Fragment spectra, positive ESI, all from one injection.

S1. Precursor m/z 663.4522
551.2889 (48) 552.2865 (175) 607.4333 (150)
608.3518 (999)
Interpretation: The ion is C42H64O4P+. A better scan would help confirm this. Much of the strong signal is not assigned to this ion. Observed at 1269 s.

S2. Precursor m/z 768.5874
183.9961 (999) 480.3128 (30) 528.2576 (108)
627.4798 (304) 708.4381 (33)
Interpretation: Best ion formula, uncertain: C44H83NO7P+. A better scan would help confirm this. Observed at 1227 s.

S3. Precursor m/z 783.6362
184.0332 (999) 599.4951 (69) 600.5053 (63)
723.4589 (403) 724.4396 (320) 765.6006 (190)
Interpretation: Best ion formula, uncertain: C45H88N2O6P+. A better scan would help confirm this. Much of the strong signal is not assigned to this ion. Observed at 1243 s.

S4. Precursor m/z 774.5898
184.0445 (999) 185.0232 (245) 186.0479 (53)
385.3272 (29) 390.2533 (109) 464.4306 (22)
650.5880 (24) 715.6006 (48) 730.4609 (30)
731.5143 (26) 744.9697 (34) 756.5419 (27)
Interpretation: The ion is C43H83NO8P+. What was isolated is the M+2 isotope of that ion. Observed at 1196 s.

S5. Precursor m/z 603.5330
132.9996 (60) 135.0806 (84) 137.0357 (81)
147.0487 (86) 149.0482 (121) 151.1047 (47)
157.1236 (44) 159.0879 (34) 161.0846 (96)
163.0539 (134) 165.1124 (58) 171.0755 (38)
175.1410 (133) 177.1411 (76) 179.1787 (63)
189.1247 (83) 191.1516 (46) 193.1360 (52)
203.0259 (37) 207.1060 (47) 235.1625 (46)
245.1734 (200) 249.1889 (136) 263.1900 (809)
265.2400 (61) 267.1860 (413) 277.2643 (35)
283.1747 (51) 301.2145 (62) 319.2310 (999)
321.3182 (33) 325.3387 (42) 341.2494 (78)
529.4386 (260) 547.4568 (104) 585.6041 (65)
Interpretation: Best ion formula, uncertain: C39H71O4+. Much of the strong signal is not assigned to this ion. Observed at 1274 s.

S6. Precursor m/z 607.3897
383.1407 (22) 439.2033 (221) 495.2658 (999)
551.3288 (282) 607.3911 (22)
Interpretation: C38H56O4P+; most likely C38H55O4P as [M+H]+. No structure assigned. Class: Organic phosphoric acids and derivatives. Observed at 1265 s.
Assigned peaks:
- m/z 607.3911 C38H56O4P+ precursor
- m/z 551.3288 C34H48O4P+ (loss of C4H8)
- m/z 495.2658 C30H40O4P+ (loss of C8H16)
- m/z 439.2033 C26H32O4P+ (loss of C12H24)
Chance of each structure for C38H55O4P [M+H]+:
- CC(C)(C)c1ccc(OP(=O)(Oc2ccc(C(C)(C)C)cc2C(C)(C)C)Oc2ccc(C(C)(C)C)cc2C(C)(C)C)cc1 (in silico) 16%
- (2-tert-butylphenyl) bis(2,4-ditert-butylphenyl) phosphate, CC(C)(C)c1ccc(OP(=O)(Oc2ccccc2C(C)(C)C)Oc2ccc(C(C)(C)C)cc2C(C)(C)C)c(C(C)(C)C)c1 4%
- not listed 80%

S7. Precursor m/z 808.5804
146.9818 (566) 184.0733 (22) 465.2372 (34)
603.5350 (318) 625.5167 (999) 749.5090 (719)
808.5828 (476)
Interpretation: Best ion formula, uncertain: C44H84NNaO8P+. Class: Glycerophospholipids. Observed at 1249 s.
Assigned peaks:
- m/z 808.5828 C44H84NNaO8P+ precursor
- m/z 749.5090 C41H75NaO8P+ (loss of C3H9N)
- m/z 603.5350 C39H71O4+
- m/z 146.9818 C2H5NaO4P+

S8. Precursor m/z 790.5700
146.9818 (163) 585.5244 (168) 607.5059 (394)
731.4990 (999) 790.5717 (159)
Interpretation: C44H82NNaO7P+; most likely C44H82NO7P as [M+Na]+. No structure assigned. Class: Glycerophospholipids. Observed at 1196 s.
Assigned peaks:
- m/z 790.5717 C44H82NNaO7P+ precursor
- m/z 731.4990 C41H73NaO7P+ (loss of C3H9N)
- m/z 585.5244 C39H69O3+
- m/z 146.9818 C2H5NaO4P+

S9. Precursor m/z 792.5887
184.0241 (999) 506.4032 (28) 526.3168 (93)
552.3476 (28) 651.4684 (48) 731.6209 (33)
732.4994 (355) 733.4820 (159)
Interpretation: Best ion formula, uncertain: C46H83NO7P+. A better scan would help confirm this. Observed at 1192 s.

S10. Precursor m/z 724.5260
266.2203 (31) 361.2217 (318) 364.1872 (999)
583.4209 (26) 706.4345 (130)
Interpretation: Best ion formula, uncertain: C41H75NO7P+. Class: Glycerophospholipids. A better scan would help confirm this. Observed at 1204 s.
Assigned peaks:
- m/z 364.1872 C16H31NO6P+

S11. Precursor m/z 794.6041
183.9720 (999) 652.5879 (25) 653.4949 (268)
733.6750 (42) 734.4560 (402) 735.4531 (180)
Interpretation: Best ion formula, uncertain: C46H85NO7P+. A better scan would help confirm this. Much of the strong signal is not assigned to this ion. Observed at 1245 s.

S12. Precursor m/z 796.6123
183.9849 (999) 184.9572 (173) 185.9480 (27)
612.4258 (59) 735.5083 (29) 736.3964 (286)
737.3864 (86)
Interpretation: Best ion formula, uncertain: C46H85NO7P+. What was isolated is the M+2 isotope of that ion. Observed at 1201 s.

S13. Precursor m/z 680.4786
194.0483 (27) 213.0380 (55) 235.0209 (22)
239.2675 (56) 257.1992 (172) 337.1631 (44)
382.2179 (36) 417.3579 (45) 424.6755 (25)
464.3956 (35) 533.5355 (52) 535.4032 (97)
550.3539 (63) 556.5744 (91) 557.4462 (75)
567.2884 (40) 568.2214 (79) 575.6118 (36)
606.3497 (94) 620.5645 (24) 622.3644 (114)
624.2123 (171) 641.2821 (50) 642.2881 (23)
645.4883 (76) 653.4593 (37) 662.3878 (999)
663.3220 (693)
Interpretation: Best ion formula, uncertain: C42H67NO4P+. This ion alone may not settle the call. Much of the strong signal is not assigned to this ion. Observed at 1266 s.

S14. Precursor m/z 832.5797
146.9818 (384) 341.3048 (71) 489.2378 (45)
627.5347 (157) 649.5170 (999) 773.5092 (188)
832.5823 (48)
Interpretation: A weak lead: PC 38:4, C46H84NO8P, [M+Na]+. Observed at 1238 s.
Assigned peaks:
- m/z 832.5823 C46H84NNaO8P+ precursor
- m/z 773.5092 C43H75NaO8P+ (loss of C3H9N)
- m/z 627.5347 C41H71O4+
- m/z 489.2378 C25H39NaO6P+
- m/z 341.3048 C21H41O3+
- m/z 146.9818 C2H5NaO4P+

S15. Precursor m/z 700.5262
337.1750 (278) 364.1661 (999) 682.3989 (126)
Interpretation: Likely the lipid PE 34:1 (C39H76NO8P, [M+H-H2O]+). A better scan would help confirm this. Observed at 1227 s.
Assigned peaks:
- m/z 364.1661 C19H27NO4P+

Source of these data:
Organism or sample type: Homo sapiens
Mass spectrometer: LTQ Velos ETD
Study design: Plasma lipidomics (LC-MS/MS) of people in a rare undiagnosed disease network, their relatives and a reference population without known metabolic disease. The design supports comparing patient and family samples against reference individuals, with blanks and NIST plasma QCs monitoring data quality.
Material: blood plasma
Method: LC-MS/MS lipidomics positive mode
Clinical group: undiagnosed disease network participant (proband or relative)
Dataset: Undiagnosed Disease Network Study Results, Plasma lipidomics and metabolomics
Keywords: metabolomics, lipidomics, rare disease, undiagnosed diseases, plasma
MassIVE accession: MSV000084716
